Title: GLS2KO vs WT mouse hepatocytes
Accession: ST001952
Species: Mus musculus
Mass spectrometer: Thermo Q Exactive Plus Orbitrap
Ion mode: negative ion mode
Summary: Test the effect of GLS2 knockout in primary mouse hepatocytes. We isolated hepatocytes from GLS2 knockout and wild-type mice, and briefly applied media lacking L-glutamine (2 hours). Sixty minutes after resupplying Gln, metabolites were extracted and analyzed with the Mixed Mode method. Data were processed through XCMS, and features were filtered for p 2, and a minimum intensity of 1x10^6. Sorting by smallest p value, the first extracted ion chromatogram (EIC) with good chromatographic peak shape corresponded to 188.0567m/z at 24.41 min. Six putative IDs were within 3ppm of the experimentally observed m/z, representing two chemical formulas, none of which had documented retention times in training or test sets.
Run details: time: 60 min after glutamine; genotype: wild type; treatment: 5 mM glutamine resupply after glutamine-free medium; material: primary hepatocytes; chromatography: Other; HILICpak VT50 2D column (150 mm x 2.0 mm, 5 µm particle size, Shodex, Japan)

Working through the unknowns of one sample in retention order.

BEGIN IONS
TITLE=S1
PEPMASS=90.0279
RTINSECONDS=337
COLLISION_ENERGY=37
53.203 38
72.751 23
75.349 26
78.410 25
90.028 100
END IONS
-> Tentative composition C3H5O3-. The selected precursor is its M+1 isotope peak.

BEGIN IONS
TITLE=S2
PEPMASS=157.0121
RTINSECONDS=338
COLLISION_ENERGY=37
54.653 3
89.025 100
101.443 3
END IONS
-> Tentative composition C4H6NaO5-. This ion alone may not settle the call. Estimated probability 0.55.
Annotated peaks: m/z 89.025 C3H5O3-

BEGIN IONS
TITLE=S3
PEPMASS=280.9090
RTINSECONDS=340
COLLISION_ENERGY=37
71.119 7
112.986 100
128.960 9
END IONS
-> Reads as salt cluster ion (C4H4O8NaK2-). Estimated probability 0.94.

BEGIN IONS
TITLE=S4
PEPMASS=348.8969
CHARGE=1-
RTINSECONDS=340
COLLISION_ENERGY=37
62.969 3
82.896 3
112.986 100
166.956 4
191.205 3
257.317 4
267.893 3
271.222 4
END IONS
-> Reads as inorganic or metal-containing ion. Estimated probability 0.65.

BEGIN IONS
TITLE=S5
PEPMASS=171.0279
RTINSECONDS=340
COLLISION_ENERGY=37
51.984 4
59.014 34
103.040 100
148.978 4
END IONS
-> C5H8NaO5-; most likely C4H8O3 as [M-H+HCOONa]-. No structure assigned. This ion alone may not settle the call. Estimated probability 0.79.
Annotated peaks: m/z 103.040 C4H7O3-; m/z 59.014 C2H3O2-

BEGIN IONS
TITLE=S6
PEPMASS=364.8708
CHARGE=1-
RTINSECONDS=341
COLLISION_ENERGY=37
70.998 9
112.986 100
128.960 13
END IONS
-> Reads as inorganic or metal-containing ion. Estimated probability 0.65.

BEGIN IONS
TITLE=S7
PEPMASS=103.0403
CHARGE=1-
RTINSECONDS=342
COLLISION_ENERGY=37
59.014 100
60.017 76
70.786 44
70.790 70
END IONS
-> Composition C4H7O3-; not identified further. Some main peaks are unassigned, so the spectrum may be mixed.

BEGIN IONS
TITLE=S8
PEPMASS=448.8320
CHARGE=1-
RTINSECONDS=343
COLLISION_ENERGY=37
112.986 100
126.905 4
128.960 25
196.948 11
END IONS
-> Reads as inorganic or metal-containing ion. Estimated probability 0.80.

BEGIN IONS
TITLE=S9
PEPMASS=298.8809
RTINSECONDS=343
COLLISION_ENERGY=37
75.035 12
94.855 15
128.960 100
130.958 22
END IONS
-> Reads as inorganic or metal-containing ion. Estimated probability 0.65.

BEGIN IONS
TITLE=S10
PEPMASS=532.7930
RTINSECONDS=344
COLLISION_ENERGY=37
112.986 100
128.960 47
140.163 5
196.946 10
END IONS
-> Reads as inorganic or metal-containing ion. Estimated probability 0.80.

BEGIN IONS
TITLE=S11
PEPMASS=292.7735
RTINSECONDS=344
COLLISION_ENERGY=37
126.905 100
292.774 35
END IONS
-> Reads as inorganic or metal-containing ion. Estimated probability 0.65.

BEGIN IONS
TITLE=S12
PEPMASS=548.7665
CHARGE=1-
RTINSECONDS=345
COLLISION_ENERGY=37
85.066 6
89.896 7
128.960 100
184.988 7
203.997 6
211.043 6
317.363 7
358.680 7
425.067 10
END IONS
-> Reads as inorganic or metal-containing ion. A better scan would help confirm this. Estimated probability 0.78.

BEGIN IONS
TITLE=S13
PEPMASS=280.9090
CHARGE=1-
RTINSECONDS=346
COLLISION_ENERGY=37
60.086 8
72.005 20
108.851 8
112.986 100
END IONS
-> Reads as inorganic or metal-containing ion. Estimated probability 0.65.

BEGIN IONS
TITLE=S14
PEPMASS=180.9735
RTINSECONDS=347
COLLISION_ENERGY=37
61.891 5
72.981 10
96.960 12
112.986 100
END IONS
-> [M-H+HCOONa]- of C2HF3O2; best candidate, uncertain: Trifluoroacetic acid, O=C(O)C(F)(F)F. This ion alone may not settle the call. Estimated probability 0.69.
Annotated peaks: m/z 112.986 C2F3O2-

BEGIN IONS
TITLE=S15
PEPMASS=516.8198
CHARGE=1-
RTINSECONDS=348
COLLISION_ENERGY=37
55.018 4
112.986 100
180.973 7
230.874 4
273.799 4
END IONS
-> Reads as inorganic or metal-containing ion. Estimated probability 0.65.

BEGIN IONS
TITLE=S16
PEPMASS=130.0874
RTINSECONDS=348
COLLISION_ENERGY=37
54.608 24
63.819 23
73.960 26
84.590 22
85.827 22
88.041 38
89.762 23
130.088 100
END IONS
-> Composition C6H12NO2-; not identified further. A better scan would help confirm this. Some main peaks are unassigned, so the spectrum may be mixed. The spectrum may be mixed.

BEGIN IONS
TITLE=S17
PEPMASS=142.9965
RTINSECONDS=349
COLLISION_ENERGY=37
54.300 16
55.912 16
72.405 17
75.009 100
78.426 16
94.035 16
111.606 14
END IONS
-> [M-H+HCOONa]- of C2H4O3; best candidate, uncertain: Glycolic acid, O=C(O)CO. This ion alone may not settle the call. Estimated probability 0.66.
Annotated peaks: m/z 75.009 C2H3O3-

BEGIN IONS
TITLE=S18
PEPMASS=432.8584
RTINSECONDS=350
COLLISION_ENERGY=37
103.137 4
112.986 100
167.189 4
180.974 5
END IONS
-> Reads as inorganic or metal-containing ion. Estimated probability 0.65.

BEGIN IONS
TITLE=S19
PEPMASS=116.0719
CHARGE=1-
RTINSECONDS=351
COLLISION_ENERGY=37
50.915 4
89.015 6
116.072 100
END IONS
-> Tentative composition C5H10NO2-. A better scan would help confirm this.

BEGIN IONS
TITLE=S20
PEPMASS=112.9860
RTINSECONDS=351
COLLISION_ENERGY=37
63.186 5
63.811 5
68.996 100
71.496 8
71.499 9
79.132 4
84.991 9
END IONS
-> Tentatively Trifluoroacetic acid, O=C(O)C(F)(F)F or a related isomer (C2HF3O2, [M-H]-). Estimated probability 0.52.
Annotated peaks: m/z 84.991 CF3O-; m/z 68.996 CF3-
Chance of each structure for C2HF3O2 [M-H]-: Trifluoroacetic acid, O=C(O)C(F)(F)F (0.48); not listed (0.52)

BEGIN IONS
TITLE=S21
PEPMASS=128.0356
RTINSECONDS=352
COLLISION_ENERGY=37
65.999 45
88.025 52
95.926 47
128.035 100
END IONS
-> Tentative composition C5H6NO3-. The spectrum may be mixed.

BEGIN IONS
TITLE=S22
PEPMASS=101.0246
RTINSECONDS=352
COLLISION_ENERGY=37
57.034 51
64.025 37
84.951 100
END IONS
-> C4H5O3-; most likely C4H6O3 as [M-H]-. No structure assigned. The spectrum may be mixed.

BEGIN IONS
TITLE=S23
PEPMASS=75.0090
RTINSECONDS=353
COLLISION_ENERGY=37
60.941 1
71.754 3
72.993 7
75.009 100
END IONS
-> Composition C2H3O3-; not identified further. Possibly formed in the source.

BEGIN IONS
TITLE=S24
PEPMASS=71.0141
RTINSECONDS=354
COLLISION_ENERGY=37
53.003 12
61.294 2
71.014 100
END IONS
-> C3H3O2-; most likely C3H4O2 as [M-H]-. No structure assigned. A better scan would help confirm this. Estimated probability 0.92.
Annotated peaks: m/z 71.014 C3H3O2- (precursor); m/z 53.003 C3HO-
Chance of each structure for C3H4O2 [M-H]-: Acrylic acid, C=CC(=O)O (0.38); Malondialdehyde, O=CCC=O (0.10); 2-Hydroxyprop-2-enal, C=C(O)C=O (0.08); cycloprop-2-ene-1,2-diol, OC1=CC1O (0.06); 3-methylideneoxiran-2-ol, C=C1OC1O (0.05); not listed (0.33)

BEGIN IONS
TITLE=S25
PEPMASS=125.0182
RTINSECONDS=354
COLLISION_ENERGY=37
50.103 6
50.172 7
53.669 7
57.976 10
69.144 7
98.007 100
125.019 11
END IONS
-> C5H5N2S-; most likely C5H6N2S as [M-H]-. No structure assigned. Estimated probability 0.99.
Annotated peaks: m/z 125.019 C5H5N2S- (precursor); m/z 98.007 C4H4NS-; m/z 57.976 CNS-
Chance of each structure for C5H6N2S [M-H]-: 2-isothiocyanato-2-methylpropanenitrile, CC(C)(C#N)N=C=S (0.07); CCC(C#N)SC#N (in silico) (0.04); not listed (0.89)

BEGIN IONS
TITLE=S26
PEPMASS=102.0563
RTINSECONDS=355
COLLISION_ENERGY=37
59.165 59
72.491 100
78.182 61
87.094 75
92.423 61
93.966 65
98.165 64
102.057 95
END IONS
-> Tentative composition C4H8NO2-. Possibly formed in the source. Some main peaks are unassigned, so the spectrum may be mixed.

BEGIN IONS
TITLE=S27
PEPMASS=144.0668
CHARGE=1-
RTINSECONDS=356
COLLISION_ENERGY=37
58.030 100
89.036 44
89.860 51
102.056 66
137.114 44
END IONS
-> [M-H]- of C6H11NO3; probably 4-acetamidobutanoate, CC(=O)NCCCC(=O)O or a near isomer. Estimated probability 0.81.
Annotated peaks: m/z 102.056 C4H8NO2-; m/z 58.030 C2H4NO-
Chance of each structure for C6H11NO3 [M-H]-: 4-acetamidobutanoate, CC(=O)NCCCC(=O)O (0.50); 2-acetamidobutanoic acid, CCC(NC(C)=O)C(=O)O (0.07); not listed (0.43)

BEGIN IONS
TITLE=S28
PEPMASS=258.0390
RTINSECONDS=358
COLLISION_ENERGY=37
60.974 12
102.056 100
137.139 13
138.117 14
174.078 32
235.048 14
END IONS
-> [M-H]- of C6H14NO8P; best candidate, uncertain: Glucosamine-1P, NC1C(OP(=O)(O)O)OC(CO)C(O)C1O. Estimated probability 0.53.
Annotated peaks: m/z 102.056 C4H8NO2-
Chance of each structure for C6H14NO8P [M-H]-: Glucosamine-1P, NC1C(OP(=O)(O)O)OC(CO)C(O)C1O (0.53); not listed (0.47)

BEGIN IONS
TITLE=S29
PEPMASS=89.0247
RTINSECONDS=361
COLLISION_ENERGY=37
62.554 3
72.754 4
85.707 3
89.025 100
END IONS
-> Tentative composition C3H5O3-. This ion alone may not settle the call.

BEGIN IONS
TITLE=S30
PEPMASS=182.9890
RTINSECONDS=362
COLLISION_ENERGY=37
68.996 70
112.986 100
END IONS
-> Tentative composition C3HF6O2-. Estimated probability 0.82.
Annotated peaks: m/z 112.986 C2F3O2-; m/z 68.996 CF3-

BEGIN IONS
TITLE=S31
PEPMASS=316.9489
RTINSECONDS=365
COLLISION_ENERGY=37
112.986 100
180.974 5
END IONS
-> Reads as inorganic or metal-containing ion. A better scan would help confirm this. Estimated probability 0.78.

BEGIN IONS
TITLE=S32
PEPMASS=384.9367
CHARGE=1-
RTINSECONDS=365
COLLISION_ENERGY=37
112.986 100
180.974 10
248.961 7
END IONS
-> Reads as salt cluster ion (C6O6F9Na2-). Estimated probability 0.96.

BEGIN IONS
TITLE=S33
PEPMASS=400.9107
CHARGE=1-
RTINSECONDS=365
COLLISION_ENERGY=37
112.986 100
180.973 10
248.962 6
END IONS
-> Reads as salt cluster ion (C6O6F9NaK-). Estimated probability 0.94.

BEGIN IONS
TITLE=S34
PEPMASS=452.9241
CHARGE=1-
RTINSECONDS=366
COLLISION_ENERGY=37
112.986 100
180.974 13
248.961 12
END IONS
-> Reads as inorganic or metal-containing ion. Estimated probability 0.80.
